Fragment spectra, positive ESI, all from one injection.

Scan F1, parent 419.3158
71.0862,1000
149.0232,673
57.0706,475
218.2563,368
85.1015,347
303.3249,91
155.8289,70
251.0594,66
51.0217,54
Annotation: Ranked ion formulas (unconfirmed): C26H43O4+ (65% of fragment height). Top candidate: [M+H]+ of C26H42O4. If C26H43O4+: main product ions: 149.0232 C8H5O3+, 85.1015 C6H13+, 71.0862 C5H11+, 57.0706 C4H9+. tR 2.1 min.

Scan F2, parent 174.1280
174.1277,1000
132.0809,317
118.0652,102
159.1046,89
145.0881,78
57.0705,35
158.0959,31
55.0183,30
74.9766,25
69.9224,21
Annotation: [M+H]+ of C12H15N, probably 2,2,4-Trimethyl-1,2-dihydroquinoline, CC1=CC(C)(C)Nc2ccccc21. This scan alone may not settle the call. Confidence 0.71. tR 3.7 min.
Chance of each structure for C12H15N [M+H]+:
- 0.71 2,2,4-Trimethyl-1,2-dihydroquinoline, CC1=CC(C)(C)Nc2ccccc21
- 0.29 other
Assigned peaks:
- m/z 57.0705 C4H9+
- m/z 118.0652 C8H8N+ (C4H8 lost)
- m/z 132.0809 C9H10N+ (C3H6 lost)
- m/z 145.0881 C10H11N+•
- m/z 158.0959 C11H12N+ (CH4 lost)
- m/z 159.1046 C11H13N+•
- m/z 174.1277 C12H16N+ (precursor)

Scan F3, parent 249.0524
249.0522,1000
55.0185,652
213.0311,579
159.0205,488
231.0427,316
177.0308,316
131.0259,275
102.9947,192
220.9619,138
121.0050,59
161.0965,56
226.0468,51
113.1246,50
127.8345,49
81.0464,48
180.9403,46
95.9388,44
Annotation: Tentative composition C9H14O6P+. Confidence 0.79. tR 4.1 min.
Chance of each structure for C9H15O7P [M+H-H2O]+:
- 0.30 3-[bis(2-carboxyethyl)phosphoryl]propanoic acid, O=C(O)CCP(=O)(CCC(=O)O)CCC(=O)O
- 0.70 other
Assigned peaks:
- m/z 55.0185 C3H3O+
- m/z 121.0050 C3H6O3P+
- m/z 159.0205 C6H8O3P+ (C3H6O3 lost)
- m/z 177.0308 C6H10O4P+ (C3H4O2 lost)
- m/z 213.0311 C9H10O4P+ (2 H2O lost)
- m/z 231.0427 C9H12O5P+ (H2O lost)
- m/z 249.0522 C9H14O6P+ (precursor)

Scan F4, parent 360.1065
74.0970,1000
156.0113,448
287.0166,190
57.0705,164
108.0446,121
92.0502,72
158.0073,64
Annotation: By mass alone: 108.0446 C6H6NO+, 92.0502 C6H6N+, 74.0970 C4H12N+, 57.0705 C4H9+. tR 4.1 min.

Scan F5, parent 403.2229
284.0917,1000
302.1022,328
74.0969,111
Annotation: Tentative composition C22H31N2O5+. Much of the strong signal is not assigned to this ion. tR 6.7 min.

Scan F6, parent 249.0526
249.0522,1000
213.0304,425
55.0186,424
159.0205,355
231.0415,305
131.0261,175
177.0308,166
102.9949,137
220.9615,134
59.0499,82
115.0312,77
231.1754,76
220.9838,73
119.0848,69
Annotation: Tentative composition C9H14O6P+. Confidence 0.79. tR 7.8 min.
Chance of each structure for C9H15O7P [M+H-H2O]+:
- 0.30 3-[bis(2-carboxyethyl)phosphoryl]propanoic acid, O=C(O)CCP(=O)(CCC(=O)O)CCC(=O)O
- 0.70 other
Assigned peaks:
- m/z 55.0186 C3H3O+
- m/z 59.0499 C3H7O+
- m/z 119.0848 C9H11+
- m/z 159.0205 C6H8O3P+ (C3H6O3 lost)
- m/z 177.0308 C6H10O4P+ (C3H4O2 lost)
- m/z 213.0304 C9H10O4P+ (2 H2O lost)
- m/z 231.0415 C9H12O5P+ (H2O lost)
- m/z 249.0522 C9H14O6P+ (precursor)

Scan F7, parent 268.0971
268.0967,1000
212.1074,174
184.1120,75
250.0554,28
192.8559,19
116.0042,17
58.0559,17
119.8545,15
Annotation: Ion formula C16H14NO3+; adduct and structure open. Confidence 0.97. tR 8.1 min.
Chance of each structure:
- 0.30 Coumarin 343, O=C(O)c1cc2cc3c4c(c2oc1=O)CCCN4CCC3 as [M+H-H2O]+
- 0.04 1-(4-methoxyphenyl)-4-phenylazetidine-2,3-dione, COc1ccc(N2C(=O)C(=O)C2c2ccccc2)cc1 as [M+H]+
- 0.66 other
Assigned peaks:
- m/z 184.1120 C13H14N+ (C3O3 lost)
- m/z 212.1074 C14H14NO+ (C2O2 lost)
- m/z 268.0967 C16H14NO3+ (precursor)

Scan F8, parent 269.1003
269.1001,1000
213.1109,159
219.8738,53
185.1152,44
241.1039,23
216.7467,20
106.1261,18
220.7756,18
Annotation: Tentative composition C16H14NO3+. The selected precursor is its M+1 isotope peak. tR 8.2 min.

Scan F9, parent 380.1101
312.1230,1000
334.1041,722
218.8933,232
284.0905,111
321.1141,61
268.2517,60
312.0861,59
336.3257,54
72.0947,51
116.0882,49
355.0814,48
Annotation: Likely formula C19H19NO6 ([M+Na]+, ion C19H19NNaO6+). This ion alone may not settle the call. Confidence 0.82. tR 9.0 min.
Assigned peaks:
- m/z 284.0905 C14H15NNaO4+ (C5H4O2 lost)
- m/z 312.0861 C17H14NO5+ (C2H5NaO lost)
- m/z 312.1230 C18H18NO4+ (CHNaO2 lost)
- m/z 334.1041 C18H17NNaO4+ (CH2O2 lost)

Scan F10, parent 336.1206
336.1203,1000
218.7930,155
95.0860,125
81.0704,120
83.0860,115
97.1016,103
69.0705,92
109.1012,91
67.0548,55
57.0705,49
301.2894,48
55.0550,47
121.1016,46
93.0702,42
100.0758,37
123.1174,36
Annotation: Tentative composition C18H19NNaO4+. This ion alone may not settle the call. Confidence 0.73. tR 10.0 min.
Assigned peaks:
- m/z 55.0550 C4H7+
- m/z 57.0705 C4H9+
- m/z 67.0548 C5H7+
- m/z 69.0705 C5H9+
- m/z 81.0704 C6H9+
- m/z 83.0860 C6H11+
- m/z 93.0702 C7H9+
- m/z 95.0860 C7H11+
- m/z 97.1016 C7H13+
- m/z 100.0758 C5H10NO+
- m/z 109.1012 C8H13+
- m/z 121.1016 C9H13+
- m/z 123.1174 C9H15+
- m/z 336.1203 C18H19NNaO4+ (precursor)

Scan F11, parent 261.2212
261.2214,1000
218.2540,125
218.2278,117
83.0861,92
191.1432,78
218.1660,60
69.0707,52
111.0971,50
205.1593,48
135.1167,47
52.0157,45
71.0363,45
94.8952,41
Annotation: Tentative composition C18H29O+. tR 10.7 min.

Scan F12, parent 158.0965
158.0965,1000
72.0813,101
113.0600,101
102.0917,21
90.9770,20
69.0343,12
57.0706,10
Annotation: Not annotated. tR 10.8 min.

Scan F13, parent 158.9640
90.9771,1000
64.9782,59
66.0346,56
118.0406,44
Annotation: Likely inorganic or metal-containing ion. Confidence 0.80. tR 11.8 min.

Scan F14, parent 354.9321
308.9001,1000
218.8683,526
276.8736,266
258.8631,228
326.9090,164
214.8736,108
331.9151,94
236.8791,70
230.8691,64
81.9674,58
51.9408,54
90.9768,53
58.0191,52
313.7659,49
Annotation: Likely inorganic or metal-containing ion. Confidence 0.80. tR 14.0 min.

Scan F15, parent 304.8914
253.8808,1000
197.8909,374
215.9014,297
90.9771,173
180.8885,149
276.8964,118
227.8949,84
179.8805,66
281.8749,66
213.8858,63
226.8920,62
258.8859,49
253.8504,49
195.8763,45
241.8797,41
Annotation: Likely inorganic or metal-containing ion. Confidence 0.80. tR 14.0 min.

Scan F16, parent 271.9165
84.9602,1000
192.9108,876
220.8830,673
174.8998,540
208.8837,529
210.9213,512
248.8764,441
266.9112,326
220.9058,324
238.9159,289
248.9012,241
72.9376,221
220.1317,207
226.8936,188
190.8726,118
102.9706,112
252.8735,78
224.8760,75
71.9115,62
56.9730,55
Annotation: Likely inorganic or metal-containing ion. Confidence 0.80. tR 14.0 min.

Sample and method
Acquired on: Q Exactive HF
Preparation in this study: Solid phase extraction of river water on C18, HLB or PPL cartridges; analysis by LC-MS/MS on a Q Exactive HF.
Run type: pooled QC
Study: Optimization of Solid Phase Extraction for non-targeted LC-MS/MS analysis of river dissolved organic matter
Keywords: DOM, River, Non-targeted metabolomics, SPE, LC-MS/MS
